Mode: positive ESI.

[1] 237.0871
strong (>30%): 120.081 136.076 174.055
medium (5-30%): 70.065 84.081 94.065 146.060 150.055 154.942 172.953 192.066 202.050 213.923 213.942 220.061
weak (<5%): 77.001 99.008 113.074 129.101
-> Likely Formylkynurenine, NC(CC(=O)c1ccccc1NC=O)C(=O)O (C11H12N2O4, [M+H]+). Confidence 0.79. RT 0.5 min.
Structure candidates for C11H12N2O4 [M+H]+, most likely first: Formylkynurenine, NC(CC(=O)c1ccccc1NC=O)C(=O)O, p=0.79 | 4-(2-aminophenyl)-2-formamido-4-oxobutanoic acid, Nc1ccccc1C(=O)CC(NC=O)C(=O)O, p=0.05 | not listed, p=0.16
Peak formulas, by exact mass: 70.065 C4H8N+ | 84.081 C5H10N+ | 94.065 C6H8N+ | 99.008 C4H3O3+ | 120.081 C8H10N+ | 136.076 C8H10NO+ | 146.060 C9H8NO+ (C2H5NO3 lost) | 150.055 C8H8NO2+ (piece *C(=O)c1ccccc1NC=O) | 174.055 C10H8NO2+ (CH5NO2 lost) | 192.066 C10H10NO3+ (CH3NO lost) | 202.050 C11H8NO3+ (H2O + NH3 lost) | 220.061 C11H10NO4+ (NH3 lost)

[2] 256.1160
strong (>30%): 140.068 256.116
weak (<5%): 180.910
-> Likely formula C10H19NO5 ([M+Na]+, ion C10H19NNaO5+). A better scan would help confirm this. Confidence 0.75. RT 1.6 min.
Peak formulas, by exact mass: 140.068 C5H11NNaO2+ | 256.116 C10H19NNaO5+ precursor

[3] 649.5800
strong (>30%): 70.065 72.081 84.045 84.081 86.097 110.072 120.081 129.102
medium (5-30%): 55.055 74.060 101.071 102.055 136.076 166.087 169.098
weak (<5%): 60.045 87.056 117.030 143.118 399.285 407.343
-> By mass alone: 169.098 C8H13N2O2+, 136.076 C8H10NO+, 129.102 C6H13N2O+, 120.081 C8H10N+, 110.072 C5H8N3+, 102.055 C4H8NO2+, 101.071 C4H9N2O+, 86.097 C5H12N+, 84.081 C5H10N+, 84.045 C4H6NO+, 74.060 C3H8NO+, 72.081 C4H10N+, 70.065 C4H8N+, 55.055 C4H7+. RT 3.1 min.

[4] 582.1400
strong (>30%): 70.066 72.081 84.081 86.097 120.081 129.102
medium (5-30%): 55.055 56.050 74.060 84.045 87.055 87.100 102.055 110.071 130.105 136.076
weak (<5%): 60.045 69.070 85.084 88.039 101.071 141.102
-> By mass alone: 136.076 C8H10NO+, 129.102 C6H13N2O+, 120.081 C8H10N+, 110.071 C5H8N3+, 102.055 C4H8NO2+, 87.055 C3H7N2O+, 86.097 C5H12N+, 84.081 C5H10N+, 84.045 C4H6NO+, 74.060 C3H8NO+, 72.081 C4H10N+, 70.066 C4H8N+, 56.050 C3H6N+, 55.055 C4H7+. RT 3.7 min.

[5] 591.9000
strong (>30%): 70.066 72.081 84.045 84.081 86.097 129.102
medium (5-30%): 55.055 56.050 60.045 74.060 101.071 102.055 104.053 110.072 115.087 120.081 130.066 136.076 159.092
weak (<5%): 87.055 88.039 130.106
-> By mass alone: 159.092 C10H11N2+, 136.076 C8H10NO+, 130.066 C9H8N+, 129.102 C6H13N2O+, 120.081 C8H10N+, 115.087 C5H11N2O+, 110.072 C5H8N3+, 102.055 C4H8NO2+, 101.071 C4H9N2O+, 86.097 C5H12N+, 84.081 C5H10N+, 84.045 C4H6NO+, 74.060 C3H8NO+, 72.081 C4H10N+, 70.066 C4H8N+, 60.045 C2H6NO+, 56.050 C3H6N+, 55.055 C4H7+. RT 3.8 min.

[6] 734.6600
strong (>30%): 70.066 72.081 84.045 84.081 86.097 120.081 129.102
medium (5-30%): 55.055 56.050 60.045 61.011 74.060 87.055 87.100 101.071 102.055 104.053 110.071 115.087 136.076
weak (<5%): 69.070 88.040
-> Ranked ion formulas (unconfirmed): C45H88N3O2S+ (97% of fragment height). Assuming C45H88N3O2S+: fragments: 136.076 C8H10NO+, 129.102 C6H13N2O+, 120.081 C8H10N+, 115.087 C5H11N2O+, 110.071 C5H8N3+, 104.053 C4H10NS+, 102.055 C4H8NO2+, 101.071 C4H9N2O+, 88.040 C3H6NO2+, 87.055 C3H7N2O+, 86.097 C5H12N+, 84.081 C5H10N+, 84.045 C4H6NO+, 74.060 C3H8NO+, 72.081 C4H10N+, 70.066 C4H8N+, 69.070 C5H9+, 61.011 C2H5S+, 60.045 C2H6NO+, 56.050 C3H6N+, 55.055 C4H7+. RT 4.1 min.

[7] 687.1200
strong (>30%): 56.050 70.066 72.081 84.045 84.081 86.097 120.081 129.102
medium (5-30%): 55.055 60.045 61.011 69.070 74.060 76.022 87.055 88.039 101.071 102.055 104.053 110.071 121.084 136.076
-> By mass alone: 136.076 C8H10NO+, 129.102 C6H13N2O+, 120.081 C8H10N+, 110.071 C5H8N3+, 102.055 C4H8NO2+, 101.071 C4H9N2O+, 88.039 C3H6NO2+, 87.055 C3H7N2O+, 86.097 C5H12N+, 84.081 C5H10N+, 84.045 C4H6NO+, 74.060 C3H8NO+, 72.081 C4H10N+, 70.066 C4H8N+, 69.070 C5H9+, 60.045 C2H6NO+, 56.050 C3H6N+, 55.055 C4H7+. RT 4.1 min.

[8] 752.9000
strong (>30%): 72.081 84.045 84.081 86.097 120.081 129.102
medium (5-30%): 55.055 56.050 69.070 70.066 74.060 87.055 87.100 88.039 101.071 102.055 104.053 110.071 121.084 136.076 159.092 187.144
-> By mass alone: 159.092 C10H11N2+, 136.076 C8H10NO+, 129.102 C6H13N2O+, 120.081 C8H10N+, 110.071 C5H8N3+, 102.055 C4H8NO2+, 101.071 C4H9N2O+, 88.039 C3H6NO2+, 87.055 C3H7N2O+, 86.097 C5H12N+, 84.081 C5H10N+, 84.045 C4H6NO+, 74.060 C3H8NO+, 72.081 C4H10N+, 70.066 C4H8N+, 69.070 C5H9+, 56.050 C3H6N+, 55.055 C4H7+. RT 4.2 min.

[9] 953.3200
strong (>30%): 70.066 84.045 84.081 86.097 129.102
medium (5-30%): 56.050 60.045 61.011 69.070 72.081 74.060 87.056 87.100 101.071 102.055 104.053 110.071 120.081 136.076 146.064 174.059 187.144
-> By mass alone: 136.076 C8H10NO+, 129.102 C6H13N2O+, 120.081 C8H10N+, 110.071 C5H8N3+, 102.055 C4H8NO2+, 101.071 C4H9N2O+, 87.056 C3H7N2O+, 86.097 C5H12N+, 84.081 C5H10N+, 84.045 C4H6NO+, 74.060 C3H8NO+, 72.081 C4H10N+, 70.066 C4H8N+, 69.070 C5H9+, 60.045 C2H6NO+, 56.050 C3H6N+. RT 4.2 min.

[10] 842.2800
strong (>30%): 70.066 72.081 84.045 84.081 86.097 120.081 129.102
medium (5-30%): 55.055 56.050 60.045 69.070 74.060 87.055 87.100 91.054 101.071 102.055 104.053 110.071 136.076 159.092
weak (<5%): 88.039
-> By mass alone: 159.092 C10H11N2+, 136.076 C8H10NO+, 129.102 C6H13N2O+, 120.081 C8H10N+, 110.071 C5H8N3+, 102.055 C4H8NO2+, 101.071 C4H9N2O+, 91.054 C7H7+, 87.055 C3H7N2O+, 86.097 C5H12N+, 84.081 C5H10N+, 84.045 C4H6NO+, 74.060 C3H8NO+, 72.081 C4H10N+, 70.066 C4H8N+, 69.070 C5H9+, 60.045 C2H6NO+, 56.050 C3H6N+, 55.055 C4H7+. RT 4.4 min.

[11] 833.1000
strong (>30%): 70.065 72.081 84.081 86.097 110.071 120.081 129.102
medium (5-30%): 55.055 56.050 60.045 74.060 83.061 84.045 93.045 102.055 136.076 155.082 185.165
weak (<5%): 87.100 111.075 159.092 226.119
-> By mass alone: 155.082 C7H11N2O2+, 136.076 C8H10NO+, 129.102 C6H13N2O+, 120.081 C8H10N+, 110.071 C5H8N3+, 102.055 C4H8NO2+, 93.045 C5H5N2+, 86.097 C5H12N+, 84.081 C5H10N+, 84.045 C4H6NO+, 83.061 C4H7N2+, 74.060 C3H8NO+, 72.081 C4H10N+, 70.065 C4H8N+, 60.045 C2H6NO+, 56.050 C3H6N+, 55.055 C4H7+. RT 4.4 min.

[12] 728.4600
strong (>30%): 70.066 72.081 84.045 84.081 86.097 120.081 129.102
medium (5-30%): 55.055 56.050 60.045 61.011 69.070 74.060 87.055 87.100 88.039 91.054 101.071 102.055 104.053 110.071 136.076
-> By mass alone: 136.076 C8H10NO+, 129.102 C6H13N2O+, 120.081 C8H10N+, 110.071 C5H8N3+, 102.055 C4H8NO2+, 101.071 C4H9N2O+, 91.054 C7H7+, 88.039 C3H6NO2+, 87.055 C3H7N2O+, 86.097 C5H12N+, 84.081 C5H10N+, 84.045 C4H6NO+, 74.060 C3H8NO+, 72.081 C4H10N+, 70.066 C4H8N+, 69.070 C5H9+, 60.045 C2H6NO+, 56.050 C3H6N+, 55.055 C4H7+. RT 4.5 min.

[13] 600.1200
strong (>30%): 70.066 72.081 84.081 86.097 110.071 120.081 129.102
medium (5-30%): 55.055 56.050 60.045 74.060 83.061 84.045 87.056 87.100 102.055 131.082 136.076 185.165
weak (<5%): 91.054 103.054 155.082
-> By mass alone: 136.076 C8H10NO+, 131.082 C5H11N2O2+, 129.102 C6H13N2O+, 120.081 C8H10N+, 110.071 C5H8N3+, 102.055 C4H8NO2+, 87.056 C3H7N2O+, 86.097 C5H12N+, 84.081 C5H10N+, 84.045 C4H6NO+, 83.061 C4H7N2+, 74.060 C3H8NO+, 72.081 C4H10N+, 70.066 C4H8N+, 60.045 C2H6NO+, 56.050 C3H6N+, 55.055 C4H7+. RT 4.5 min.

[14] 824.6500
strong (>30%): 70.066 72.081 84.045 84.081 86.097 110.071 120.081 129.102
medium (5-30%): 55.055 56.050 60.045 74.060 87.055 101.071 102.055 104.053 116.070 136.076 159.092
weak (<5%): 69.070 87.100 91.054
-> By mass alone: 159.092 C10H11N2+, 136.076 C8H10NO+, 129.102 C6H13N2O+, 120.081 C8H10N+, 116.070 C5H10NO2+, 110.071 C5H8N3+, 102.055 C4H8NO2+, 101.071 C4H9N2O+, 87.055 C3H7N2O+, 86.097 C5H12N+, 84.081 C5H10N+, 84.045 C4H6NO+, 74.060 C3H8NO+, 72.081 C4H10N+, 70.066 C4H8N+, 60.045 C2H6NO+, 56.050 C3H6N+, 55.055 C4H7+. RT 4.6 min.

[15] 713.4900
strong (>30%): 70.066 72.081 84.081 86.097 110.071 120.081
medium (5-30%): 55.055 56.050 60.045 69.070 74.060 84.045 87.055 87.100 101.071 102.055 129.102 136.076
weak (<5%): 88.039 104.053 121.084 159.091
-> Ranked ion formulas (unconfirmed): C45H65N2O5+ (89% of fragment height). By mass alone: 136.076 C8H10NO+, 129.102 C6H13N2O+, 120.081 C8H10N+, 110.071 C5H8N3+, 102.055 C4H8NO2+, 101.071 C4H9N2O+, 87.055 C3H7N2O+, 86.097 C5H12N+, 84.081 C5H10N+, 84.045 C4H6NO+, 74.060 C3H8NO+, 72.081 C4H10N+, 70.066 C4H8N+, 69.070 C5H9+, 60.045 C2H6NO+, 56.050 C3H6N+, 55.055 C4H7+. RT 4.6 min.

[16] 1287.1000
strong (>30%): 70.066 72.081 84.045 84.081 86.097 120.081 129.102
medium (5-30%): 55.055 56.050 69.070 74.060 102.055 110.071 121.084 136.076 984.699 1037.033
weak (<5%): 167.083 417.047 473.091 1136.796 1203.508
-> By mass alone: 136.076 C8H10NO+, 129.102 C6H13N2O+, 120.081 C8H10N+, 110.071 C5H8N3+, 102.055 C4H8NO2+, 86.097 C5H12N+, 84.081 C5H10N+, 84.045 C4H6NO+, 74.060 C3H8NO+, 72.081 C4H10N+, 70.066 C4H8N+, 69.070 C5H9+, 56.050 C3H6N+, 55.055 C4H7+. RT 4.6 min.

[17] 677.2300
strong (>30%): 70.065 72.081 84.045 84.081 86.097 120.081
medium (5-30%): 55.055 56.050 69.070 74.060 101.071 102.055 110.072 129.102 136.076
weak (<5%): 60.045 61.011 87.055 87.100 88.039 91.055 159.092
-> By mass alone: 136.076 C8H10NO+, 129.102 C6H13N2O+, 120.081 C8H10N+, 110.072 C5H8N3+, 102.055 C4H8NO2+, 101.071 C4H9N2O+, 86.097 C5H12N+, 84.081 C5H10N+, 84.045 C4H6NO+, 74.060 C3H8NO+, 72.081 C4H10N+, 70.065 C4H8N+, 69.070 C5H9+, 56.050 C3H6N+, 55.055 C4H7+. RT 5.0 min.

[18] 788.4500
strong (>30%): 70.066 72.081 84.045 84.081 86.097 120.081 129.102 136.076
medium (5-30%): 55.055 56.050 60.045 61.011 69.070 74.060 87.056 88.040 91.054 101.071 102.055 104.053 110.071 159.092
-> Ion formula probably C46H58N7O5+. Confidence 0.55. RT 5.1 min.
Peak formulas, by exact mass: 55.055 C4H7+ | 56.050 C3H6N+ | 60.045 C2H6NO+ | 69.070 C5H9+ | 70.066 C4H8N+ | 72.081 C4H10N+ | 74.060 C3H8NO+ | 84.045 C4H6NO+ | 84.081 C5H10N+ | 86.097 C5H12N+ | 87.056 C3H7N2O+ | 88.040 C3H6NO2+ | 91.054 C7H7+ | 101.071 C4H9N2O+ | 102.055 C4H8NO2+ | 110.071 C5H8N3+ | 120.081 C8H10N+ | 129.102 C6H13N2O+ | 136.076 C8H10NO+ | 159.092 C10H11N2+

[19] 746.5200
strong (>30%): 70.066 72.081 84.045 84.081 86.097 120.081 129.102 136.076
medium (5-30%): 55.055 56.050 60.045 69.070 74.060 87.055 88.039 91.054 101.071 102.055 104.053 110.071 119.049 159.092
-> By mass alone: 159.092 C10H11N2+, 136.076 C8H10NO+, 129.102 C6H13N2O+, 120.081 C8H10N+, 110.071 C5H8N3+, 102.055 C4H8NO2+, 101.071 C4H9N2O+, 91.054 C7H7+, 88.039 C3H6NO2+, 87.055 C3H7N2O+, 86.097 C5H12N+, 84.081 C5H10N+, 84.045 C4H6NO+, 74.060 C3H8NO+, 72.081 C4H10N+, 70.066 C4H8N+, 69.070 C5H9+, 60.045 C2H6NO+, 56.050 C3H6N+, 55.055 C4H7+. RT 5.1 min.

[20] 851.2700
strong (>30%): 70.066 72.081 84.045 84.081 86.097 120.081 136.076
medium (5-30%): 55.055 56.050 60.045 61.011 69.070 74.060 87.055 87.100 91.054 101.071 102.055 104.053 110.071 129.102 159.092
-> By mass alone: 159.092 C10H11N2+, 136.076 C8H10NO+, 129.102 C6H13N2O+, 120.081 C8H10N+, 110.071 C5H8N3+, 102.055 C4H8NO2+, 101.071 C4H9N2O+, 91.054 C7H7+, 87.055 C3H7N2O+, 86.097 C5H12N+, 84.081 C5H10N+, 84.045 C4H6NO+, 74.060 C3H8NO+, 72.081 C4H10N+, 70.066 C4H8N+, 69.070 C5H9+, 60.045 C2H6NO+, 56.050 C3H6N+, 55.055 C4H7+. RT 5.2 min.

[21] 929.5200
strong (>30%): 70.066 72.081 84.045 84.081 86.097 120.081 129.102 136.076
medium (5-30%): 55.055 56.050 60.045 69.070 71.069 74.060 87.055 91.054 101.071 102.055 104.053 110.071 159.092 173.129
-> By mass alone: 173.129 C8H17N2O2+, 159.092 C10H11N2+, 136.076 C8H10NO+, 129.102 C6H13N2O+, 120.081 C8H10N+, 110.071 C5H8N3+, 102.055 C4H8NO2+, 101.071 C4H9N2O+, 91.054 C7H7+, 87.055 C3H7N2O+, 86.097 C5H12N+, 84.081 C5H10N+, 84.045 C4H6NO+, 74.060 C3H8NO+, 72.081 C4H10N+, 70.066 C4H8N+, 69.070 C5H9+, 60.045 C2H6NO+, 56.050 C3H6N+, 55.055 C4H7+. RT 5.3 min.

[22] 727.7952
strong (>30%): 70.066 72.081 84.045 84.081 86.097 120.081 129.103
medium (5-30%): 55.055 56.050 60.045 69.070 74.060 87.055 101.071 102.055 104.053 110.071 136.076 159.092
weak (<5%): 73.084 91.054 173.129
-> By mass alone: 159.092 C10H11N2+, 136.076 C8H10NO+, 129.103 C6H13N2O+, 120.081 C8H10N+, 110.071 C5H8N3+, 102.055 C4H8NO2+, 101.071 C4H9N2O+, 87.055 C3H7N2O+, 86.097 C5H12N+, 84.081 C5H10N+, 84.045 C4H6NO+, 74.060 C3H8NO+, 72.081 C4H10N+, 70.066 C4H8N+, 69.070 C5H9+, 60.045 C2H6NO+, 56.050 C3H6N+, 55.055 C4H7+. RT 5.3 min.

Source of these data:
Species: Mus musculus
Mass spectrometer: Q Exactive
Study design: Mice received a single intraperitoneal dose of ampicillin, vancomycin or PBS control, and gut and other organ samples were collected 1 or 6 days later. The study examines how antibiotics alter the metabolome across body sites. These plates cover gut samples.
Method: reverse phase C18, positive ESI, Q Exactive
Extract: methanol-water (1:1)
Title: ABX 3D Mouse Plates 1-16
Keywords: 3DMouse
